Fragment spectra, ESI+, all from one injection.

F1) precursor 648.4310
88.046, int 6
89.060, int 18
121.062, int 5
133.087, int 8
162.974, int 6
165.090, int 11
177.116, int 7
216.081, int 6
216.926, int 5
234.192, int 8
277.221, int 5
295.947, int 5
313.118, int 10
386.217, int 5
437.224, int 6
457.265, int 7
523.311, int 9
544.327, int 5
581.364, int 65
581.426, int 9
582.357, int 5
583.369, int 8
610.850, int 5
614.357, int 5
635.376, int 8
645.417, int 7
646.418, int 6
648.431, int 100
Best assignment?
Best ion formula, uncertain: C33H62NO11+. This spectrum alone may not be enough to confirm it. (p = 0.72). RT = 14.4 min.
Assigned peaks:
  m/z 648.431 precursor
  m/z 582.357 C31H52NO9+ (C2H10O2 lost)
  m/z 581.426 C30H61O10+ (C3HNO lost)
  m/z 581.364 C32H53O9+ (CH9NO2 lost)
  m/z 523.311 C25H47O11+ (C8H15N lost)
  m/z 386.217 C19H32NO7+
  m/z 313.118 C22H17O2+
  m/z 216.081 C16H10N+
  m/z 89.060 C4H9O2+

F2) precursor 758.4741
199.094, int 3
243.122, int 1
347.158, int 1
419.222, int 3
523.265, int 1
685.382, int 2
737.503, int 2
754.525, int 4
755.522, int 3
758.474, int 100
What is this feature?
Ion formula C32H72NO18+; adduct and structure open. This ion alone may not settle the call. RT = 14.5 min

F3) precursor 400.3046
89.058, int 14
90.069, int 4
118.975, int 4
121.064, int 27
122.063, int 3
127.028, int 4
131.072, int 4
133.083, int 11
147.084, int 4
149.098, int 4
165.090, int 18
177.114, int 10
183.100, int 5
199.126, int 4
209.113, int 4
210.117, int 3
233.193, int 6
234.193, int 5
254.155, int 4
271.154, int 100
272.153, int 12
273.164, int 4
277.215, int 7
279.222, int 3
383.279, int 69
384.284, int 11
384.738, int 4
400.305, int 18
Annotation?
[M+NH4]+ of C22H38O5; best candidate, uncertain: Triton X-45(n=4), CC(C)(C)CC(C)(C)c1ccc(OCCOCCOCCOCCO)cc1. Class: Benzene and substituted derivatives. (p = 0.66). RT = 14.5 min.
Chance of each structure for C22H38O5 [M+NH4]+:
  Triton X-45(n=4), CC(C)(C)CC(C)(C)c1ccc(OCCOCCOCCOCCO)cc1: 66%
  CCCCCC(C)(C)c1ccc(OCCOCCOCCOCCO)cc1: 3%
  none of these: 31%
Assigned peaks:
  m/z 400.305 precursor
  m/z 383.279 C22H39O5+ (NH3 lost)
  m/z 271.154 C14H23O5+ (C8H19N lost)
  m/z 183.100 C10H15O3+
  m/z 121.064 C8H9O+

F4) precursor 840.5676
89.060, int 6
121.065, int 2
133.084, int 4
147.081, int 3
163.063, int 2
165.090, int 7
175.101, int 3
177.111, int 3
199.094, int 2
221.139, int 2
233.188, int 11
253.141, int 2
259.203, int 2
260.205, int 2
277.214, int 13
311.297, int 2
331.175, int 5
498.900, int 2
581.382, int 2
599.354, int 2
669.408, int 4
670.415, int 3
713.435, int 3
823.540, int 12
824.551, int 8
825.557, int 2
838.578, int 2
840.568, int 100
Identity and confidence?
Ion C42H82NO15+, likely [M+NH4]+ of C42H78O15; structure open. A better scan would help confirm this. (p = 0.87). RT = 14.4 min.
Chance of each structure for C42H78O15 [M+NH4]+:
  Triton X-100.14, CC(C)(C)CC(C)(C)c1ccc(OCCOCCOCCOCCOCCOCCOCCOCCOCCOCCOCCOCCOCCOCCO)cc1: 30%
  CCCCCCCCc1ccc(OCCOCCOCCOCCOCCOCCOCCOCCOCCOCCOCCOCCOCCOCCO)cc1: 9%
  none of these: 61%
Assigned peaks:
  m/z 840.568 precursor
  m/z 823.540 C42H79O15+ (NH3 lost)
  m/z 713.435 C34H65O15+ (C8H17N lost)
  m/z 669.408 C32H61O14+ (C10H21NO lost)
  m/z 581.382 C29H57O11+
  m/z 331.175 C16H27O7+
  m/z 277.214 C18H29O2+
  m/z 259.203 C18H27O+
  m/z 253.141 C14H21O4+
  m/z 199.094 C10H15O4+
  m/z 147.081 C10H11O+
  m/z 121.065 C8H9O+
  m/z 89.060 C4H9O2+

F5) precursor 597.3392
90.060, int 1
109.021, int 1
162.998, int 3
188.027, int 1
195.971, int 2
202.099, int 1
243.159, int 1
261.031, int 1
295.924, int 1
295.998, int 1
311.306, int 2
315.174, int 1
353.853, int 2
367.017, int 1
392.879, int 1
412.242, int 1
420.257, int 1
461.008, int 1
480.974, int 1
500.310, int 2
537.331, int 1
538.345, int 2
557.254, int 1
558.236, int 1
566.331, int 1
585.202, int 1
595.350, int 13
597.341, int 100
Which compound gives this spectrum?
Ion formula C30H54KO9+; adduct and structure open. This ion alone may not settle the call. RT = 14.4 min

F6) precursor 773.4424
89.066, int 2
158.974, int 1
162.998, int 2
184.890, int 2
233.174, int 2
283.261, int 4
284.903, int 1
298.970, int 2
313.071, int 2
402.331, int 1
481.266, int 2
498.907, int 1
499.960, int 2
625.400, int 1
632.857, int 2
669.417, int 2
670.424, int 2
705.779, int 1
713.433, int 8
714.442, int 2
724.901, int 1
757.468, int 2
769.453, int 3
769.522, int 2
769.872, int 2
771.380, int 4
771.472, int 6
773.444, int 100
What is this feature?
Best ion formula, uncertain: C41H66NaO12+. A better scan would help confirm this. RT = 14.4 min

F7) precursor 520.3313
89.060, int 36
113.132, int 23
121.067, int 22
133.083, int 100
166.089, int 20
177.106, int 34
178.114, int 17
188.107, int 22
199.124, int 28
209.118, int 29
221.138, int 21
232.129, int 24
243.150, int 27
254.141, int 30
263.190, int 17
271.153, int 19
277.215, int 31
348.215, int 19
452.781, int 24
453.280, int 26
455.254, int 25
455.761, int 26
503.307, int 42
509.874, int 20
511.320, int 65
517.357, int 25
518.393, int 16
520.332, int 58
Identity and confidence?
Best ion formula, uncertain: C22H50NO12+. Some main peaks are unassigned, so the spectrum may be mixed. RT = 14.5 min

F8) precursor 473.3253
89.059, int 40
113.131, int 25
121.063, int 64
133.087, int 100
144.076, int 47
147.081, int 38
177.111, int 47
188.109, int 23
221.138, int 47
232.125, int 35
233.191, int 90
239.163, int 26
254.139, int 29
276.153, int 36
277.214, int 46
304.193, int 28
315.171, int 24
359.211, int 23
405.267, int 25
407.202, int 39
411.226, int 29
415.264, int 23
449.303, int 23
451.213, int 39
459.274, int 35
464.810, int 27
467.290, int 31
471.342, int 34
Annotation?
Small ions: 113.131 C8H17+, 89.059 C4H9O2+. RT = 14.4 min

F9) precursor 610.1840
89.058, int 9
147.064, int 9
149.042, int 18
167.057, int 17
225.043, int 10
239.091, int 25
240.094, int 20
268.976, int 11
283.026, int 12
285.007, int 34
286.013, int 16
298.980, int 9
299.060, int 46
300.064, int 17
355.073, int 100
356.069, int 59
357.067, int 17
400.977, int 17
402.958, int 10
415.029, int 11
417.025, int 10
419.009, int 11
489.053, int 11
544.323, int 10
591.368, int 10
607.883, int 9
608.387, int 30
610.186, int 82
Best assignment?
Reads as siloxane background ion. A better scan would help confirm this. (p = 0.93). RT = 14.3 min

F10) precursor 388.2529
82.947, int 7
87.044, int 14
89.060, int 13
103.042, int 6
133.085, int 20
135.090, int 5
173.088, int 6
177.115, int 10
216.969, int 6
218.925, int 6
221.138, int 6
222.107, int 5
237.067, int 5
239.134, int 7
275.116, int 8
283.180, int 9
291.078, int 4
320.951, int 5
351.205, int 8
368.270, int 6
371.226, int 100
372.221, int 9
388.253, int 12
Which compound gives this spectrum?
[M+NH4]+ of C16H34O9; best candidate, uncertain: Octaethylene glycol, OCCOCCOCCOCCOCCOCCOCCOCCO. (p = 0.68). RT = 14.3 min.
Chance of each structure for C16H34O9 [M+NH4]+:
  Octaethylene glycol, OCCOCCOCCOCCOCCOCCOCCOCCO: 68%
  none of these: 32%
Assigned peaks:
  m/z 388.253 precursor
  m/z 372.221 C15H34NO9+ (CH4 lost)
  m/z 371.226 C16H35O9+ (NH3 lost)
  m/z 89.060 C4H9O2+
  m/z 87.044 C4H7O2+

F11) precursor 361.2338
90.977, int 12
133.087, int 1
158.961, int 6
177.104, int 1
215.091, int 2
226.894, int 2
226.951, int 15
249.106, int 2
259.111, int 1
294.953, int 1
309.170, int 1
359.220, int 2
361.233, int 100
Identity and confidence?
Best ion formula, uncertain: C20H34NaO4+. A better scan would help confirm this. RT = 14.5 min

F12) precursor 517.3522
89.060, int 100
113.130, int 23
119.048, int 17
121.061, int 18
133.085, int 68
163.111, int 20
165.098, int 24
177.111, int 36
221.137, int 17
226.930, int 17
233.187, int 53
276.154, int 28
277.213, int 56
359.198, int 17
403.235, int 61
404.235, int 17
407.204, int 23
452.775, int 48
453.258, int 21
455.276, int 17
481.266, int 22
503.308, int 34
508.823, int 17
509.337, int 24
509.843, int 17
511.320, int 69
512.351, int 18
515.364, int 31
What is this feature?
Best ion formula, uncertain: C28H51O8+. The selected precursor is its M+2 isotope peak. RT = 14.5 min

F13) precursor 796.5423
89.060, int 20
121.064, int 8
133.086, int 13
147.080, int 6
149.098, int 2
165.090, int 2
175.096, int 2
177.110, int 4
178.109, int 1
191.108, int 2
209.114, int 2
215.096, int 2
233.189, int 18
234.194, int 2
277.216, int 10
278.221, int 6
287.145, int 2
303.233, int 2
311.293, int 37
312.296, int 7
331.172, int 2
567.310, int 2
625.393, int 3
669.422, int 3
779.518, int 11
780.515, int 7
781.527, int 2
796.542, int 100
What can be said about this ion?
Likely Triton X-100.13, CC(C)(C)CC(C)(C)c1ccc(OCCOCCOCCOCCOCCOCCOCCOCCOCCOCCOCCOCCOCCO)cc1 (C40H74O14, [M+NH4]+). (p = 0.70). RT = 14.4 min.
Chance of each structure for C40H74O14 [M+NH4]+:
  Triton X-100.13, CC(C)(C)CC(C)(C)c1ccc(OCCOCCOCCOCCOCCOCCOCCOCCOCCOCCOCCOCCOCCO)cc1: 70%
  none of these: 30%
Assigned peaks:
  m/z 796.542 precursor
  m/z 779.518 C40H75O14+ (NH3 lost)
  m/z 331.172 C16H27O7+
  m/z 311.293 C20H39O2+
  m/z 303.233 C20H31O2+
  m/z 287.145 C14H23O6+
  m/z 277.216 C18H29O2+
  m/z 175.096 C8H15O4+
  m/z 147.080 C10H11O+
  m/z 121.064 C8H9O+
  m/z 89.060 C4H9O2+

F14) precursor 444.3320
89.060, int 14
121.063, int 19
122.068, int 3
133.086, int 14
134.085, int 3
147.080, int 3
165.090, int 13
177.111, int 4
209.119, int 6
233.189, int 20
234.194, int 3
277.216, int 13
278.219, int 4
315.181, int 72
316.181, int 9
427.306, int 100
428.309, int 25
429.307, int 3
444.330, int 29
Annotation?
Likely CC(C)(C)CC(C)(C)c1ccc(OCCOCCOCCOCCOCCO)cc1 (C24H42O6, [M+NH4]+). (p = 0.75). RT = 14.4 min.
Chance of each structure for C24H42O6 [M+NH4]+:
  CC(C)(C)CC(C)(C)c1ccc(OCCOCCOCCOCCOCCO)cc1: 75%
  CCCCCC(C)(C)c1ccc(OCCOCCOCCOCCOCCO)cc1: 5%
  none of these: 20%
Assigned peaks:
  m/z 444.330 precursor
  m/z 427.306 C24H43O6+ (NH3 lost)
  m/z 315.181 C16H27O6+ (C8H19N lost)
  m/z 121.063 C8H9O+

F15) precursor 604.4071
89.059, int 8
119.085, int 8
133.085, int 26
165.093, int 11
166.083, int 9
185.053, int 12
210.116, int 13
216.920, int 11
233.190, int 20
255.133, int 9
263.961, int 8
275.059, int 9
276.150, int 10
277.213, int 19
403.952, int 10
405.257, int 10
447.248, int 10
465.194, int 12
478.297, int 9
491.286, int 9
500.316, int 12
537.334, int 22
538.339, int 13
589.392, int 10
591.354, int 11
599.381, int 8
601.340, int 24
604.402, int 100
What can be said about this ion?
Small ions: 119.085 C9H11+, 89.059 C4H9O2+. RT = 14.4 min

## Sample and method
Mass spectrometer: maXis 4G
Run type: blank
Study: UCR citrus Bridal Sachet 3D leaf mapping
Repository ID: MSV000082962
